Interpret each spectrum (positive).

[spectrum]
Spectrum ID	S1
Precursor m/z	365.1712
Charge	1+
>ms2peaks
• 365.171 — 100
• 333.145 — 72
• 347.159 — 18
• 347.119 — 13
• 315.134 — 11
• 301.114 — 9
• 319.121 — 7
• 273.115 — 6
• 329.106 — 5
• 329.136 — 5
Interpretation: Neutral losses: CH4O to 333.145. Best ion formula, uncertain: C18H25N2O6+. The call may need more than this one scan. (p = 0.72). tR 228 s.

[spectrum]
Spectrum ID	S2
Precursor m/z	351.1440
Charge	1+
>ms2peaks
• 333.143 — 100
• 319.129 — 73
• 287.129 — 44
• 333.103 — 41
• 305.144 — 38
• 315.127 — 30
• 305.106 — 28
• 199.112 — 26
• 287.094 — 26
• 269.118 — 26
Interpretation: Unassigned. tR 221 s.

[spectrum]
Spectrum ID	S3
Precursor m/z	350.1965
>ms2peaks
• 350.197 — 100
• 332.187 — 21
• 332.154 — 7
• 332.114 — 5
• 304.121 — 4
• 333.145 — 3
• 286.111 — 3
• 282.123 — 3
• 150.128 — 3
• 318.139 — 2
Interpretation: Neutral losses: H2O to 332.187. Small ions: 150.128 C10H16N+. tR 224 s.

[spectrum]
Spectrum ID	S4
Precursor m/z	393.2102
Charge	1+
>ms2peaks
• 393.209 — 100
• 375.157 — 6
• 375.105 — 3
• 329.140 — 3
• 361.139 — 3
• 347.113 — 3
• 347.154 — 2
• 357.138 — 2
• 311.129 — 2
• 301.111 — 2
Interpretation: Best ion formula, uncertain: C16H34NaO9+. This ion alone may not settle the call. tR 219 s.

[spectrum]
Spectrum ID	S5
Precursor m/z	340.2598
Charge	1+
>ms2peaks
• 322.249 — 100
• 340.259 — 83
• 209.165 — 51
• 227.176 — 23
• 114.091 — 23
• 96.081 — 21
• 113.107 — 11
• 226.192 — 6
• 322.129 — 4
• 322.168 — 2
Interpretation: Neutral losses: H2O to 322.249. Main product ions: 322.249 C18H32N3O2+, 227.176 C12H23N2O2+, 209.165 C12H21N2O+, 114.091 C6H12NO+, 113.107 C6H13N2+, 96.081 C6H10N+. [M+H]+ of C18H33N3O3; best candidate, uncertain: O=C1CCCCCNC(=O)CCCCCNC(=O)CCCCCN1. Likely class: Lactams. (p = 0.69). tR 227 s.
Chance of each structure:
O=C1CCCCCNC(=O)CCCCCNC(=O)CCCCCN1 as [M+H]+: 0.69
6-[6-(6-aminohexanoylamino)hexanoylamino]hexanoic acid, NCCCCCC(=O)NCCCCCC(=O)NCCCCCC(=O)O as [M+H-H2O]+: 0.03
other: 0.28

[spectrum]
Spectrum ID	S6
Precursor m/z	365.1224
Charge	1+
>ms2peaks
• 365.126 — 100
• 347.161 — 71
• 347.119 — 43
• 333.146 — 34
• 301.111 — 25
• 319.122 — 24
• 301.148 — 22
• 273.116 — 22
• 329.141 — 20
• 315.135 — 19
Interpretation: Unknown. tR 232 s.

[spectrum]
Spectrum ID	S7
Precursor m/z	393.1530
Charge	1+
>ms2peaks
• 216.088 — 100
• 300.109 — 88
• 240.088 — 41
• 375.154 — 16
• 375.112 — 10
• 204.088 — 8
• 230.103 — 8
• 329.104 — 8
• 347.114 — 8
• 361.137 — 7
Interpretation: Fragments: 300.109 C14H14N5O3+, 240.088 C12H10N5O+, 216.088 C10H10N5O+. [M+H]+ of C16H20N6O6; best candidate, uncertain: COC(=O)NC(C(=O)OC)C(O)Cc1c(C)nc2n(C)c3nc[nH]c3c(=O)n12. Likely class: Carboxylic acids and derivatives. (p = 0.64). tR 216 s.
Chance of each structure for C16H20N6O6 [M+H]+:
COC(=O)NC(C(=O)OC)C(O)Cc1c(C)nc2n(C)c3nc[nH]c3c(=O)n12: 0.64
COC(=O)NC(CC(O)c1c(C)nc2n(C)c3nc[nH]c3c(=O)n12)C(=O)OC (in silico): 0.03
other: 0.33

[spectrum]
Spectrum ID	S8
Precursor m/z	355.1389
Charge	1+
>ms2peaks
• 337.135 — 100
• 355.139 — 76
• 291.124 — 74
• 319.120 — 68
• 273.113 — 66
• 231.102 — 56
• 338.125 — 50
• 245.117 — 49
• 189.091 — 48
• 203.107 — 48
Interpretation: Neutral losses: CH2O2 + H2O to 291.124. Likely formula C17H22O8 ([M+H]+, ion C17H23O8+). (p = 0.93). tR 226 s.

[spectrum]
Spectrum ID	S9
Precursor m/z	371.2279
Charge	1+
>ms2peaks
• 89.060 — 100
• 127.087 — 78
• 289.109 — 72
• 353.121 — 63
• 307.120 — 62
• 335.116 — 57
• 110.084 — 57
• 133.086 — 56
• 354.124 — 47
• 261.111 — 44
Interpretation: Likely Octaethylene glycol, OCCOCCOCCOCCOCCOCCOCCOCCO or a close isomer (C16H34O9, [M+H]+). Much of the strong signal is not assigned to this ion. tR 220 s.

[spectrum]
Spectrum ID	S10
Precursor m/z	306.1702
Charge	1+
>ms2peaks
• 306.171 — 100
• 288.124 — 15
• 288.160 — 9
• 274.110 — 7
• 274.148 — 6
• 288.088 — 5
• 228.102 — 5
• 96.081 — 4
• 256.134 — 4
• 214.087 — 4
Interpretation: Neutral losses: H2O to 288.160. Assigned ions: 288.160 C17H22NO3+, 228.102 C14H14NO2+. The ion is C17H24NO4+. tR 228 s.

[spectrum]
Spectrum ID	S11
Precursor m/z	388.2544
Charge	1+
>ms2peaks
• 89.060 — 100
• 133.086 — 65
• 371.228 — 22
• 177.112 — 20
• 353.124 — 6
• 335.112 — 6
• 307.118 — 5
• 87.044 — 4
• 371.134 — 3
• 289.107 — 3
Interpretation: Neutral losses: NH3 to 371.228. [M+NH4]+ of C16H34O9, probably Octaethylene glycol, OCCOCCOCCOCCOCCOCCOCCOCCO. Likely class: Organooxygen compounds. (p = 0.88). tR 219 s.
Chance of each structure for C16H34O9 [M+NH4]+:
Octaethylene glycol, OCCOCCOCCOCCOCCOCCOCCOCCO: 0.88
other: 0.12

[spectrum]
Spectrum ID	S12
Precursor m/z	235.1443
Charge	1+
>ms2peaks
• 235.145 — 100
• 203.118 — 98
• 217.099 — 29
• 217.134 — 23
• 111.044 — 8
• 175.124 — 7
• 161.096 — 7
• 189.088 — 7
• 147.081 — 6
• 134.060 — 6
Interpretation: Neutral losses: H2O to 217.134, CH4O to 203.118. Likely formula C13H18N2O2 ([M+H]+, ion C13H19N2O2+). (p = 0.80). tR 222 s.

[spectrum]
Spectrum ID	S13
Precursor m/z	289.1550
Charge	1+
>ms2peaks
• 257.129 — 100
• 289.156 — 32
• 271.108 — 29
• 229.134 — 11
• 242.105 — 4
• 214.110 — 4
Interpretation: Neutral losses: CH4O to 257.129, C2H4O2 to 229.134. [M+H]+ of C16H20N2O3; best candidate, uncertain: COC(=O)c1ccc(C)cc1C1=NC(C)(C(C)C)C(=O)N1. (p = 0.62). tR 224 s.
Chance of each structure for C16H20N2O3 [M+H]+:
COC(=O)c1ccc(C)cc1C1=NC(C)(C(C)C)C(=O)N1: 0.62
Imazamethabenz methyl (meta), COC(=O)c1cc(C)ccc1C1=NC(C)(C(C)C)C(=O)N1: 0.16
Rollipyrrole, C=CC1=C(C)C(=O)NC1(C=C1NC(=O)C(CC)=C1C)OC: 0.06
CCC1=C(C)C(=O)NC1=Cc1[nH]c(C)c(C(=O)OC)c1C: 0.04
other: 0.12

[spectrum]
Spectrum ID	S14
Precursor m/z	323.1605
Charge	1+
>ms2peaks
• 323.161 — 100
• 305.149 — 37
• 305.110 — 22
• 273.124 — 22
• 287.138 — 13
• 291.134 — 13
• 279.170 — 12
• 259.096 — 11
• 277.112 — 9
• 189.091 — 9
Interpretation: Neutral losses: H2O to 305.149, CH4O to 291.134, CO2 to 279.170. Peaks explained: 305.149 C16H21N2O4+, 291.134 C15H19N2O4+, 279.170 C15H23N2O3+, 273.124 C15H17N2O3+. Best ion formula, uncertain: C16H23N2O5+. (p = 0.81). tR 220 s.

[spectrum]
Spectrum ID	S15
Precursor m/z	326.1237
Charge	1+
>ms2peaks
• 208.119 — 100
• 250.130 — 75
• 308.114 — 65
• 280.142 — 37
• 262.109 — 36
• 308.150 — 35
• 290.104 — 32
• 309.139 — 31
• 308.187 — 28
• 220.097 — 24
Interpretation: Neutral losses: H2O to 308.114. Main product ions: 308.114 C15H18NO6+, 220.097 C12H14NO3+. Likely formula C15H19NO7 ([M+H]+, ion C15H20NO7+). tR 226 s.

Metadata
Source given for the study: environmental samples
Acquired on: Q Exactive
Study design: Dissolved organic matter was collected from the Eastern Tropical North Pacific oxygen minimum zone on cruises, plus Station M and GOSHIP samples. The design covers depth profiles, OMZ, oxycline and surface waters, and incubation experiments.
Extract: solid phase extraction (PPL), methanol
Material: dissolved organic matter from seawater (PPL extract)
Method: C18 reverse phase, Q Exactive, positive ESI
Dataset: Lab ETNP 2017 and 2018
Tags: DOM, marine metabolomes
MassIVE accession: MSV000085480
